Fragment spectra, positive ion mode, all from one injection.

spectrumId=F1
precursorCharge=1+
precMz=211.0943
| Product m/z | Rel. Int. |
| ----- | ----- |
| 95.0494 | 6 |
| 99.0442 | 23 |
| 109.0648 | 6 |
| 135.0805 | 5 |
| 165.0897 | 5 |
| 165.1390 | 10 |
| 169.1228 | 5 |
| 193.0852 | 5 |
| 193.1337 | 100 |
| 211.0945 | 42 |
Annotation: Tentative composition C9H16NaO4+. A better scan would help confirm this. Elutes at 96 s.

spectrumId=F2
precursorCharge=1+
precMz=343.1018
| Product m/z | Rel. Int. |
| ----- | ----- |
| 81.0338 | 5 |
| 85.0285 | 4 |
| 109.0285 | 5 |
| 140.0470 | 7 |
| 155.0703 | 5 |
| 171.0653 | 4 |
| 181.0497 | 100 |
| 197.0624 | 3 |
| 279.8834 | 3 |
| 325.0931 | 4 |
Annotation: Tentatively COc1cc(C(=O)OCC2OC(O)C(O)C(O)C2O)cc(OC)c1O or a related isomer (C15H20O10, [M+H-H2O]+). Class: Tannins. Estimated probability 0.59. Elutes at 112 s.
Fragment ions: 181.0497 C9H9O4+; 171.0653 C8H11O4+; 155.0703 C8H11O3+; 109.0285 C6H5O2+; 85.0285 C4H5O2+; 81.0338 C5H5O+
Candidates for C15H20O10 [M+H-H2O]+, with the chance of each: COc1cc(C(=O)OCC2OC(O)C(O)C(O)C2O)cc(OC)c1O: 0.59; Benzoic acid + 1O, 2MeO, O-Hex, COc1cc(C(=O)OC2OC(CO)C(O)C(O)C2O)cc(OC)c1O: 0.05; not listed: 0.36

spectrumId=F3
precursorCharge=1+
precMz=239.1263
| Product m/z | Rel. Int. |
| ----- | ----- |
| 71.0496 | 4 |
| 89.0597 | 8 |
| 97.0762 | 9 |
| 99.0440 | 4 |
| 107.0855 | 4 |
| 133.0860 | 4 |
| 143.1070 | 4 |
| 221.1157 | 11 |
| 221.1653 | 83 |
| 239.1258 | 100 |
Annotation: Tentative composition C11H20NaO4+. Elutes at 113 s.

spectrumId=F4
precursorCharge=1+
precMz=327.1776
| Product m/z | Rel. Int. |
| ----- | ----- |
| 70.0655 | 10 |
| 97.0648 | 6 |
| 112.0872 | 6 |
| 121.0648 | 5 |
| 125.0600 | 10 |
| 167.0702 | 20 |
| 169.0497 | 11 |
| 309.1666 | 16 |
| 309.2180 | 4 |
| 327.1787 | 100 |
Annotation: Mass differences fit H2O to 309.1666. Fragments with one fitting formula: 125.0600 C7H9O2+, 121.0648 C8H9O+, 112.0872 C5H10N3+, 97.0648 C6H9O+, 70.0655 C4H8N+. Possible markers: 70.0655 (proline immonium). Formula: undetermined. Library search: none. Elutes at 114 s.

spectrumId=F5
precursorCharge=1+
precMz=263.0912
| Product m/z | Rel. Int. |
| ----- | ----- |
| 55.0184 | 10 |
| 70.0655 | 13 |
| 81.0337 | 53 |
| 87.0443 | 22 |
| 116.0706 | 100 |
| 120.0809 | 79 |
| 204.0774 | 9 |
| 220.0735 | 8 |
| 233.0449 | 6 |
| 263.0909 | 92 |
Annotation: Fragments with one fitting formula: 120.0809 C8H10N+, 116.0706 C5H10NO2+, 87.0443 C4H7O2+, 81.0337 C5H5O+, 70.0655 C4H8N+, 55.0184 C3H3O+. Possible markers: 120.0809 (phenylalanine immonium). Formula: undetermined. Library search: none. Elutes at 117 s.

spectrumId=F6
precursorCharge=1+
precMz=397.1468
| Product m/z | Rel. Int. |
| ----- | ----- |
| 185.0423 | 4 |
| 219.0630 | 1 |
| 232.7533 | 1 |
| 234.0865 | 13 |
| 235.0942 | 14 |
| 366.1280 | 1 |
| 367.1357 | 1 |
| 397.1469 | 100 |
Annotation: Tentatively Dihydrosyringin, COc1cc(CCCO)cc(OC)c1OC1OC(CO)C(O)C(O)C1O or a related isomer (C17H26O9, [M+Na]+). Class: Organooxygen compounds. Estimated probability 0.54. Elutes at 118 s.
Fragment ions: 397.1469 C17H26NaO9+ precursor; 367.1357 C16H24NaO8+ loss of CH2O; 235.0942 C11H16NaO4+; 234.0865 C11H15NaO4+•; 219.0630 C10H12NaO4+; 185.0423 C6H10NaO5+
Candidates for C17H26O9 [M+Na]+, with the chance of each: Dihydrosyringin, COc1cc(CCCO)cc(OC)c1OC1OC(CO)C(O)C(O)C1O: 0.54; not listed: 0.46

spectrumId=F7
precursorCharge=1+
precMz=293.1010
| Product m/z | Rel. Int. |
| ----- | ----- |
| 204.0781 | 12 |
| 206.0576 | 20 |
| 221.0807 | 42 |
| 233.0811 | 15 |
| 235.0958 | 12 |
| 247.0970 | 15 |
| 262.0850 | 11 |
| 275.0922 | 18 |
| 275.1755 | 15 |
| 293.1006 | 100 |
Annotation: Mass differences fit C2H4O2 to 233.0811. Formula: undetermined. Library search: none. Elutes at 120 s.

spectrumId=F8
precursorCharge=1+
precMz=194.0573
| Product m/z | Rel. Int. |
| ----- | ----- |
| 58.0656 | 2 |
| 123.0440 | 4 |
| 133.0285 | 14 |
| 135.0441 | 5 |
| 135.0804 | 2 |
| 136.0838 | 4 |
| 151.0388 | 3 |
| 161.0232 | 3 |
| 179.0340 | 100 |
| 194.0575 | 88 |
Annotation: Probably not a sample metabolite as such: calcium adduct ion, CaC4H14N2O4+. Estimated probability 0.63. Elutes at 120 s.

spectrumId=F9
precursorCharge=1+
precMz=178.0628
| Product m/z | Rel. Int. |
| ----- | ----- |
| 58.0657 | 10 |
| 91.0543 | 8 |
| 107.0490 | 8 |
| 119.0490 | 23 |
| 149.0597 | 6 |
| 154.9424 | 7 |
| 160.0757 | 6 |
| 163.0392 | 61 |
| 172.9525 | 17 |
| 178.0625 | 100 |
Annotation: Probably not a sample metabolite as such: calcium adduct ion, CaC4H14N2O3+. Estimated probability 0.57. Elutes at 123 s.

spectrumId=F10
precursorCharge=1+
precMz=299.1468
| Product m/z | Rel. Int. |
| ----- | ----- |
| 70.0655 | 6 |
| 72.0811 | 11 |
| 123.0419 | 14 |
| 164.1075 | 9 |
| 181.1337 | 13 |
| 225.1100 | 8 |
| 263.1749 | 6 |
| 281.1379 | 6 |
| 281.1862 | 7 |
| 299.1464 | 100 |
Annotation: Fragments with one fitting formula: 164.1075 C10H14NO+, 72.0811 C4H10N+, 70.0655 C4H8N+. Possible markers: 70.0655 (proline immonium). Formula: undetermined. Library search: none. Elutes at 130 s.

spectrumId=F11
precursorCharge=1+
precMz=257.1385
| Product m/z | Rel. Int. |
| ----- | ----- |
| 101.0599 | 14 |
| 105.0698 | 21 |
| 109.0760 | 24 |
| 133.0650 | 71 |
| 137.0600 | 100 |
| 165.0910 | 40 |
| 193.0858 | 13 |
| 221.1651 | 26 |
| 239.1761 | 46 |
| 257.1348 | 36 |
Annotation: Tentative composition C13H21O5+. Estimated probability 0.54. Elutes at 130 s.
Fragment ions: 193.0858 C11H13O3+ loss of C2H8O2; 165.0910 C10H13O2+ loss of C3H8O3; 137.0600 C8H9O2+; 133.0650 C9H9O+; 105.0698 C8H9+; 101.0599 C5H9O2+
Candidates for C13H20O5 [M+H]+, with the chance of each: 2-[4-(3-Hydroxypropyl)-2-methoxyphenoxy]-1,3-propanediol, COc1cc(CCCO)ccc1OC(CO)CO: 0.34; not listed: 0.66

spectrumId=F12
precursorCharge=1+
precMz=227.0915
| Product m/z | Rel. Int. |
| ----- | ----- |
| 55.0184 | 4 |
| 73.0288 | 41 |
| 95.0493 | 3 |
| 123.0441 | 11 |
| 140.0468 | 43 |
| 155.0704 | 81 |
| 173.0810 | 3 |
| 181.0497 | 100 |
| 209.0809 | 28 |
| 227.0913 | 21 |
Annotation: Likely COc1cc(C(=O)CCO)cc(OC)c1O (C11H14O5, [M+H]+). Class: Organooxygen compounds. Estimated probability 0.73. Elutes at 132 s.
Fragment ions: 227.0913 C11H15O5+ precursor; 209.0809 C11H13O4+ loss of H2O; 181.0497 C9H9O4+ loss of C2H6O; 155.0704 C8H11O3+ (*c1cc(OC)c(O)c(OC)c1); 140.0468 C7H8O3+•; 123.0441 C7H7O2+; 73.0288 C3H5O2+; 55.0184 C3H3O+
Candidates for C11H14O5 [M+H]+, with the chance of each: COc1cc(C(=O)CCO)cc(OC)c1O: 0.73; not listed: 0.27

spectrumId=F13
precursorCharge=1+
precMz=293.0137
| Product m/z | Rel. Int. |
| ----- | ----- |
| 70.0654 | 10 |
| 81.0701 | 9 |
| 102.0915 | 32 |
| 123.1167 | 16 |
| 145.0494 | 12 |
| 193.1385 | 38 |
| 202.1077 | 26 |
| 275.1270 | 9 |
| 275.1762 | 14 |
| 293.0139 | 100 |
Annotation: The ion is C9H10N4NaO2S2+. Another ion of the same compound would help confirm this. Elutes at 134 s.

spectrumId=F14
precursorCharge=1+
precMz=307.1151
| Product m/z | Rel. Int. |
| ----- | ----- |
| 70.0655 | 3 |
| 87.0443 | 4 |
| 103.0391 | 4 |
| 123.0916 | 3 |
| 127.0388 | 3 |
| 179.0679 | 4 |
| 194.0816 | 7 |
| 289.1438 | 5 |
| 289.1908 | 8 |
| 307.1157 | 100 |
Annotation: Fragments with one fitting formula: 127.0388 C6H7O3+, 123.0916 C7H11N2+, 103.0391 C4H7O3+, 87.0443 C4H7O2+, 70.0655 C4H8N+. Possible markers: 70.0655 (proline immonium). Formula: undetermined. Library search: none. Elutes at 134 s.

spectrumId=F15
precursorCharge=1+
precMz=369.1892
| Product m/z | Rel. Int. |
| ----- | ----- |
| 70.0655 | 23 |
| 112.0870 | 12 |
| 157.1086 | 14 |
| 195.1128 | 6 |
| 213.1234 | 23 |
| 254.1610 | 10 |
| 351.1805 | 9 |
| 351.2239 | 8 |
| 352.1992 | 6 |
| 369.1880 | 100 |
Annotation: Fragments with one fitting formula: 157.1086 C6H13N4O+, 112.0870 C5H10N3+, 70.0655 C4H8N+. Possible markers: 70.0655 (proline immonium). Formula: undetermined. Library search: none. Elutes at 137 s.

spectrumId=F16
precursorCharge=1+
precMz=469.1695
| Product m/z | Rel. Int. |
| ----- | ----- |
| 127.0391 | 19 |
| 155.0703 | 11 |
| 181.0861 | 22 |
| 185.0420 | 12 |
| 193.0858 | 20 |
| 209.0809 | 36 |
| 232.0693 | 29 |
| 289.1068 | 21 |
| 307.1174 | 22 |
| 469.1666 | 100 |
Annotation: Mass differences fit C6H10O5 to 307.1174, C6H12O6 to 289.1068. Fragments with one fitting formula: 155.0703 C8H11O3+, 127.0391 C6H7O3+. Formula: undetermined. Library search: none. Elutes at 138 s.

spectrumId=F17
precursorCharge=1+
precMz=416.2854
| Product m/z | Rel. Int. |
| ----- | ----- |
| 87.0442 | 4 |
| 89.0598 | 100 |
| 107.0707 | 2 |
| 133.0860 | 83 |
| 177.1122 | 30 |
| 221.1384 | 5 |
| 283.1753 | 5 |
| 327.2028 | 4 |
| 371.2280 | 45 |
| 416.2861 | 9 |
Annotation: C18H42NO9+; most likely C18H38O9 as [M+NH4]+. No structure assigned. Class: Organooxygen compounds. Estimated probability 0.84. Elutes at 139 s.
Fragment ions: 416.2861 C18H42NO9+ precursor; 371.2280 C16H35O9+ loss of C2H7N; 327.2028 C14H31O8+ loss of C4H11NO; 283.1753 C12H27O7+; 221.1384 C10H21O5+; 177.1122 C8H17O4+; 133.0860 C6H13O3+; 89.0598 C4H9O2+; 87.0442 C4H7O2+
Candidates for C18H38O9 [M+NH4]+, with the chance of each: 3,6,9,12,15,18,21,24-octaoxahexacosan-1-ol, CCOCCOCCOCCOCCOCCOCCOCCOCCO: 0.41; not listed: 0.59

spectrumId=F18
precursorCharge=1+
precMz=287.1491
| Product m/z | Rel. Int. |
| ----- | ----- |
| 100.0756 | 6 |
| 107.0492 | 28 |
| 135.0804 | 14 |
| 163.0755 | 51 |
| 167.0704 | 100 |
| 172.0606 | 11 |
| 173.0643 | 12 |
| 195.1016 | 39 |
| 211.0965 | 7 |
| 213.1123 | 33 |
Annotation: [M+H]+ of C14H22O6; best candidate, uncertain: COc1cc(CCCO)cc(OC)c1OC(CO)CO. Class: Benzene and substituted derivatives. Estimated probability 0.67. Elutes at 140 s.
Fragment ions: 213.1123 C11H17O4+ loss of C3H6O2; 211.0965 C11H15O4+ loss of C3H8O2; 195.1016 C11H15O3+ loss of C3H8O3; 167.0704 C9H11O3+; 135.0804 C9H11O+; 107.0492 C7H7O+
Candidates for C14H22O6 [M+H]+, with the chance of each: COc1cc(CCCO)cc(OC)c1OC(CO)CO: 0.67; not listed: 0.33

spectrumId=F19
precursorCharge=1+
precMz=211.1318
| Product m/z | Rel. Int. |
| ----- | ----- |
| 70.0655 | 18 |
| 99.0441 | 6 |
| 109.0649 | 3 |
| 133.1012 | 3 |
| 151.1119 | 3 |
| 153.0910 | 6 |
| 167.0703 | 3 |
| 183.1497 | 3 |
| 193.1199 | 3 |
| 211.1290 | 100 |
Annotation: Mass differences fit C2H4O2 to 151.1119. Fragments with one fitting formula: 151.1119 C10H15O+, 133.1012 C10H13+, 109.0649 C7H9O+, 99.0441 C5H7O2+. Formula: undetermined. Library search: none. Elutes at 141 s.

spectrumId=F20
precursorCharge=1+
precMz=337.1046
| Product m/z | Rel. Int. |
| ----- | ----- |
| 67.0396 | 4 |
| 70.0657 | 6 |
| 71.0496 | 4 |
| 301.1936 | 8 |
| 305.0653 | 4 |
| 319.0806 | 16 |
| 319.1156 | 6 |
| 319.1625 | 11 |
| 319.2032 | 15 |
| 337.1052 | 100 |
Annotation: Fragments with one fitting formula: 71.0496 C4H7O+, 70.0657 C4H8N+. Possible markers: 70.0657 (proline immonium). Formula: undetermined. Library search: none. Elutes at 143 s.

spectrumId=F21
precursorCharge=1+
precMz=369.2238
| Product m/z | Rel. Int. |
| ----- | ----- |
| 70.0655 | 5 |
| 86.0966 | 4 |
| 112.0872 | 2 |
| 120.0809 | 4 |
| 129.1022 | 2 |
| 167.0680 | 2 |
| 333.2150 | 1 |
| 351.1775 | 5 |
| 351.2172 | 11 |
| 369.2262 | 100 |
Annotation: Fragments with one fitting formula: 129.1022 C6H13N2O+, 120.0809 C8H10N+, 112.0872 C5H10N3+, 86.0966 C5H12N+, 70.0655 C4H8N+. Possible markers: 120.0809 (phenylalanine immonium), 86.0966 (leucine or isoleucine immonium), 70.0655 (proline immonium). Formula: undetermined. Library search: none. Elutes at 144 s.

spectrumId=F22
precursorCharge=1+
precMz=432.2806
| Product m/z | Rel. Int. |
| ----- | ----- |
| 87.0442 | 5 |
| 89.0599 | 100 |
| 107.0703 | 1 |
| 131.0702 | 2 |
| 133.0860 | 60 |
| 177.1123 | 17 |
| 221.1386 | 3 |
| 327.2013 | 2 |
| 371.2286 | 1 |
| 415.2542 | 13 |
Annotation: Likely Nonaethylene glycol, OCCOCCOCCOCCOCCOCCOCCOCCOCCO (C18H38O10, [M+NH4]+). Class: Organooxygen compounds. Estimated probability 0.88. Elutes at 147 s.
Fragment ions: 415.2542 C18H39O10+ loss of NH3; 177.1123 C8H17O4+ (*CCOCCOCCOCCO); 133.0860 C6H13O3+ (*CCOCCOCCO); 89.0599 C4H9O2+ (*CCOCCO); 87.0442 C4H7O2+
Candidates for C18H38O10 [M+NH4]+, with the chance of each: Nonaethylene glycol, OCCOCCOCCOCCOCCOCCOCCOCCOCCO: 0.88; not listed: 0.12

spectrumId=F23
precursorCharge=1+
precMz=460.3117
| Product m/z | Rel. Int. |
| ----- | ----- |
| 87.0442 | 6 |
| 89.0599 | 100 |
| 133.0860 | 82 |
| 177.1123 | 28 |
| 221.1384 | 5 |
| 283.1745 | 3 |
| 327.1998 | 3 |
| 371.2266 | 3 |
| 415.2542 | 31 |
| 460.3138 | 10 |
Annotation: [M+NH4]+ of C20H42O10; best candidate, uncertain: PEG-10EO, CCOCCOCCOCCOCCOCCOCCOCCOCCOCCO. Class: Organooxygen compounds. Estimated probability 0.55. Elutes at 147 s.
Fragment ions: 460.3138 C20H46NO10+ precursor; 415.2542 C18H39O10+ loss of C2H7N; 221.1384 C10H21O5+; 177.1123 C8H17O4+; 133.0860 C6H13O3+; 89.0599 C4H9O2+; 87.0442 C4H7O2+
Candidates for C20H42O10 [M+NH4]+, with the chance of each: PEG-10EO, CCOCCOCCOCCOCCOCCOCCOCCOCCOCCO: 0.55; not listed: 0.45

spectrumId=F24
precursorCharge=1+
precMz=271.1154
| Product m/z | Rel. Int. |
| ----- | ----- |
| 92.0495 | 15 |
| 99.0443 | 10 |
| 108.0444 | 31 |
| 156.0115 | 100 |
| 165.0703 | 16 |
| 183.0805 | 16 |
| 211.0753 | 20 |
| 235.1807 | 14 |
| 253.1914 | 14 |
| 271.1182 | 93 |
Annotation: Fragments with one fitting formula: 108.0444 C6H6NO+, 99.0443 C5H7O2+, 92.0495 C6H6N+. Formula: undetermined. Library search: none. Elutes at 149 s.

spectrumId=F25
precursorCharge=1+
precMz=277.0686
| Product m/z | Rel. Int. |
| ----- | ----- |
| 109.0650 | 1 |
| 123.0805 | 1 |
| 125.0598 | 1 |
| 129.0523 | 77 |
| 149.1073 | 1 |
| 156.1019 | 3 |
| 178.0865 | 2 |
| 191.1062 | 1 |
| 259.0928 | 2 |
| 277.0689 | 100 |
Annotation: [M+Na]+ of C12H14O6; best candidate, uncertain: 2-[2-(2-hydroxyethoxy)ethoxycarbonyl]benzoic acid, O=C(O)c1ccccc1C(=O)OCCOCCO. Class: Benzene and substituted derivatives. Estimated probability 0.55. Elutes at 149 s.
Fragment ions: 277.0689 C12H14NaO6+ precursor; 129.0523 C4H10NaO3+
Candidates for C12H14O6 [M+Na]+, with the chance of each: 2-[2-(2-hydroxyethoxy)ethoxycarbonyl]benzoic acid, O=C(O)c1ccccc1C(=O)OCCOCCO: 0.55; not listed: 0.45

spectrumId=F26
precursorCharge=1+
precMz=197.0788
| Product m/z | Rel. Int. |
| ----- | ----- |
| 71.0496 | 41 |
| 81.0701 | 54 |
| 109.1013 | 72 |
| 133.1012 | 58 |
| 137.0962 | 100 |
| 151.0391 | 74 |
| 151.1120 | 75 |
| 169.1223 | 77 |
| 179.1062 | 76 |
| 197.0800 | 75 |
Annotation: Tentative composition C8H14NaO4+. Elutes at 150 s.

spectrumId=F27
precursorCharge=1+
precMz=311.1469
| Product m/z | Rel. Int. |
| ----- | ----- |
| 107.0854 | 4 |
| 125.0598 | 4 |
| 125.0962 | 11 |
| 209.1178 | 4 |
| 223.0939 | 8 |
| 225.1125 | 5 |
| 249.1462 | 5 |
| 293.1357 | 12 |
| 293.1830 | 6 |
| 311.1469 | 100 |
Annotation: Mass differences fit H2O to 293.1357. Fragments with one fitting formula: 125.0962 C8H13O+, 125.0598 C7H9O2+, 107.0854 C8H11+. Formula: undetermined. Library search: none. Elutes at 150 s.

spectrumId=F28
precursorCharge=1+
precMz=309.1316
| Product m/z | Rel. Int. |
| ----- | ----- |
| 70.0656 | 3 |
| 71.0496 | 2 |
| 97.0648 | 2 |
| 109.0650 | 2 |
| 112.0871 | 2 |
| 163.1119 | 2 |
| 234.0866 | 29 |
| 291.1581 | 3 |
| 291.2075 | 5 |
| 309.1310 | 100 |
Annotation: Fragments with one fitting formula: 163.1119 C11H15O+, 112.0871 C5H10N3+, 109.0650 C7H9O+, 97.0648 C6H9O+, 71.0496 C4H7O+, 70.0656 C4H8N+. Candidate ion formulas, none certain: C12H17N6O4+ (score 0.33, explains 80%). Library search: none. Elutes at 151 s.

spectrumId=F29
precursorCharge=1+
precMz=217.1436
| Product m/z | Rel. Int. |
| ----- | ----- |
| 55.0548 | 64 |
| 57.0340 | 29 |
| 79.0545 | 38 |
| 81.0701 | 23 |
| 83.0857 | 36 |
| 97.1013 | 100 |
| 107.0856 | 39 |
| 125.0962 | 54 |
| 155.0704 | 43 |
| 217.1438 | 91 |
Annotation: A weak lead: MG 8:0;O, C11H22O5, [M+H-H2O]+. Estimated probability 0.77. Elutes at 152 s.
Fragment ions: 217.1438 C11H21O4+ precursor; 155.0704 C8H11O3+ loss of C3H10O; 125.0962 C8H13O+ loss of C3H8O3; 107.0856 C8H11+; 97.1013 C7H13+; 83.0857 C6H11+; 81.0701 C6H9+; 79.0545 C6H7+; 57.0340 C3H5O+; 55.0548 C4H7+

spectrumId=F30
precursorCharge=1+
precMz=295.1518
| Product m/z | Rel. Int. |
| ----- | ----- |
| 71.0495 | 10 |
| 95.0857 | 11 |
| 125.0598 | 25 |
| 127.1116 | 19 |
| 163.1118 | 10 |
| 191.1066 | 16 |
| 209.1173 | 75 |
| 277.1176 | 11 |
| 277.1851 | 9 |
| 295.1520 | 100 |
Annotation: C14H24NaO5+; most likely C14H24O5 as [M+Na]+. No structure assigned. A better scan would help confirm this. Estimated probability 0.75. Elutes at 153 s.
Fragment ions: 295.1520 C14H24NaO5+ precursor; 209.1173 C12H17O3+ loss of C2H7NaO2; 191.1066 C12H15O2+; 163.1118 C11H15O+; 127.1116 C8H15O+; 125.0598 C7H9O2+; 95.0857 C7H11+; 71.0495 C4H7O+

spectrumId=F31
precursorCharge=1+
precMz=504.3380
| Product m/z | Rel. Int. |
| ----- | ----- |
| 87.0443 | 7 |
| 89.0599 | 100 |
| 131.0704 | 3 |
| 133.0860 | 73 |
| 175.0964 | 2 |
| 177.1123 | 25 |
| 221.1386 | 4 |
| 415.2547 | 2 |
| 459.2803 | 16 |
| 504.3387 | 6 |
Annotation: [M+NH4]+ of C22H46O11; best candidate, uncertain: CCOCCOCCOCCOCCOCCOCCOCCOCCOCCOCCO. Class: Organooxygen compounds. Estimated probability 0.64. Elutes at 153 s.
Fragment ions: 504.3387 C22H50NO11+ precursor; 459.2803 C20H43O11+ loss of C2H7N; 177.1123 C8H17O4+; 133.0860 C6H13O3+; 89.0599 C4H9O2+; 87.0443 C4H7O2+
Candidates for C22H46O11 [M+NH4]+, with the chance of each: CCOCCOCCOCCOCCOCCOCCOCCOCCOCCOCCO: 0.64; OCCOCCOCCOCCOCCCCOCCOCCOCCOCCOCCO: 0.03; not listed: 0.33

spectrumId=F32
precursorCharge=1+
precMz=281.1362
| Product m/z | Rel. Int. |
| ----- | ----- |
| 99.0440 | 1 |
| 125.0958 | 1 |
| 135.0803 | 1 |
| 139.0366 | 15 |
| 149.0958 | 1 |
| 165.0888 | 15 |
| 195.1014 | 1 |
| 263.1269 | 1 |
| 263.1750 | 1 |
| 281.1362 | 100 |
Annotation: C13H22NaO5+; most likely C13H22O5 as [M+Na]+. No structure assigned. Estimated probability 0.73. Elutes at 155 s.
Fragment ions: 281.1362 C13H22NaO5+ precursor; 195.1014 C11H15O3+ loss of C2H7NaO2; 165.0888 C8H14NaO2+; 139.0366 C5H8NaO3+; 135.0803 C9H11O+; 125.0958 C8H13O+; 99.0440 C5H7O2+

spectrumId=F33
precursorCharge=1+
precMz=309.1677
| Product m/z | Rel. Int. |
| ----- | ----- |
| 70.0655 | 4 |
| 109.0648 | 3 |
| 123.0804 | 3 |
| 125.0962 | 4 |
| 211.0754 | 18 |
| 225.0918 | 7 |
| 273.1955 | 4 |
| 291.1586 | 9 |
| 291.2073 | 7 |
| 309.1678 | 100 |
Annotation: Fragments with one fitting formula: 125.0962 C8H13O+, 123.0804 C8H11O+, 109.0648 C7H9O+, 70.0655 C4H8N+. Possible markers: 70.0655 (proline immonium). Formula: undetermined. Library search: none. Elutes at 155 s.

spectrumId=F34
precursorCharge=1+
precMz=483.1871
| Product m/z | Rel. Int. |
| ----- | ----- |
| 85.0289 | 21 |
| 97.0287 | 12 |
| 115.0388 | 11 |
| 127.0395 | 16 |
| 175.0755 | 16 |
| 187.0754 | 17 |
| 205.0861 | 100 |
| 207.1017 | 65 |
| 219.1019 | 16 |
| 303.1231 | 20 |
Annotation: Mass differences fit C6H12O6 to 303.1231. Fragments with one fitting formula: 127.0395 C6H7O3+, 115.0388 C5H7O3+, 97.0287 C5H5O2+, 85.0289 C4H5O2+. Candidate ion formulas, none certain: C24H27N4O7+ (score 0.14, explains 100%). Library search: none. Elutes at 156 s.

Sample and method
Sample origin: Homo sapiens
Acquired on: Q Exactive
Sample metadata: method: C18 reverse phase, positive ESI, Q Exactive; time: day 24; clinical group: Staphylococcus aureus device infection; treatment: bacteriophage therapy with antibiotics; material: saliva swab; extract: methanol-water (4:1)
Project: Bacteriophage
